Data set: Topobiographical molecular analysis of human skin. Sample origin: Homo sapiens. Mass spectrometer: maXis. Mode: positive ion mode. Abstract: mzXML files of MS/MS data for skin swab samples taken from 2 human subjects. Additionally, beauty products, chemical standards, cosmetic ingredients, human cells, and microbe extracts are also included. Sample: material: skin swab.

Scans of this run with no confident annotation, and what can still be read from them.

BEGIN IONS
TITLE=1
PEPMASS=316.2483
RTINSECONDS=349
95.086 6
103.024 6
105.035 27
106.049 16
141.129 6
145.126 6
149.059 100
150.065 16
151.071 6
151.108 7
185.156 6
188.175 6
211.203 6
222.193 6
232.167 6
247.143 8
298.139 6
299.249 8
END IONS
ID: Fragments: 149.059 C9H9O2+, 105.035 C7H5O+. Ion formula probably C17H34NO4+. (p = 0.57)

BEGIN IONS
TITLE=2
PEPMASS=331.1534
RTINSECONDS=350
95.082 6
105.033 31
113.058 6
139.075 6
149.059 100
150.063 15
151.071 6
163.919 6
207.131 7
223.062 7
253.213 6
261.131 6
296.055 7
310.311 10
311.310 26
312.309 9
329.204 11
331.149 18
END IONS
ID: Main product ions: 149.059 C9H9O2+, 139.075 C8H11O2+, 113.058 C6H9O2+, 105.033 C7H5O+. Ion formula probably C19H23O5+. (p = 0.57)

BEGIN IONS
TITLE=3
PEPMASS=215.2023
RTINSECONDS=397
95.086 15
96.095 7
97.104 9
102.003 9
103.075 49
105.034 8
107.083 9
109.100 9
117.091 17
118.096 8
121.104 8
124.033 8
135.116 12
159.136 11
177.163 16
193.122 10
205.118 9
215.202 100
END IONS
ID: Tentatively Methyl laurate, CCCCCCCCCCCC(=O)OC or a related isomer (C13H26O2, [M+H]+).

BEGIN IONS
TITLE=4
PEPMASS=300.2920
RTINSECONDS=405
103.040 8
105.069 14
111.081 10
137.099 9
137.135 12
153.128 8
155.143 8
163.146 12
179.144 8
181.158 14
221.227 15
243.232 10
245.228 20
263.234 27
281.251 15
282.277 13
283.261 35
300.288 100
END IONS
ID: Peaks explained: 283.261 C18H35O2+, 221.227 C16H29+. Ion formula probably C18H38NO2+.

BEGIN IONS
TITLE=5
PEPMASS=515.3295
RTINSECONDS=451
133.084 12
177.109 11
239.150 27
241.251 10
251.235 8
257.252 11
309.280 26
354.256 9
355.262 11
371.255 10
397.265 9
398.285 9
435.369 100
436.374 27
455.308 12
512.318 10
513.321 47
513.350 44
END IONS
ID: Ion formula probably C24H51O9S+. This scan alone may not settle the call.

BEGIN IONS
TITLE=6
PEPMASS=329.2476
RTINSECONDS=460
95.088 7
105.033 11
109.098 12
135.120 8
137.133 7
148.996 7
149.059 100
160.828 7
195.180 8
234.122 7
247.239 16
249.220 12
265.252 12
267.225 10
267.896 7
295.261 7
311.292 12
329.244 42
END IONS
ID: Ion formula probably C22H33O2+. (p = 0.61)

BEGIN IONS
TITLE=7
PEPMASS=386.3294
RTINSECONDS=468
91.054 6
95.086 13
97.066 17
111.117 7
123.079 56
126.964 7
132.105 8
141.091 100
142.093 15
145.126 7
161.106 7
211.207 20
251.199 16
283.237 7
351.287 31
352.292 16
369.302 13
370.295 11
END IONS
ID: C22H44NO4+; most likely C22H40O4 as [M+NH4]+. No structure assigned. This scan alone may not settle the call. (p = 0.82)

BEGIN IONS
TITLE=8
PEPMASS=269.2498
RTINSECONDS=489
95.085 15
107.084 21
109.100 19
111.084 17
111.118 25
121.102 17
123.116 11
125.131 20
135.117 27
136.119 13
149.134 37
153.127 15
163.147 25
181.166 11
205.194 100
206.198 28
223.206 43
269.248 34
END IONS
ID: Peaks explained: 223.206 C15H27O+, 205.194 C15H25+, 135.117 C10H15+. Ion formula probably C17H33O2+. (p = 0.65)

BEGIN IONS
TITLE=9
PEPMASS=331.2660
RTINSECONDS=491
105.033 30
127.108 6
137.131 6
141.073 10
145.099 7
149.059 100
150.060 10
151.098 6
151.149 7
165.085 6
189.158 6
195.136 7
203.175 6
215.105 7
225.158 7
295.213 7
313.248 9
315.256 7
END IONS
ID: Ion formula probably C22H35O2+. This scan alone may not settle the call. (p = 0.80)

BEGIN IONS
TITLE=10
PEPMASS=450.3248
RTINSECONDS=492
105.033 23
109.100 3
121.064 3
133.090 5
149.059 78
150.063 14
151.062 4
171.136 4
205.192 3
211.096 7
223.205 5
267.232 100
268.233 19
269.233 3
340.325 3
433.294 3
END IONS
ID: Peaks explained: 267.232 C17H31O2+, 149.059 C9H9O2+. C26H44NO5+; most likely C26H40O5 as [M+NH4]+. No structure assigned. (p = 0.83)
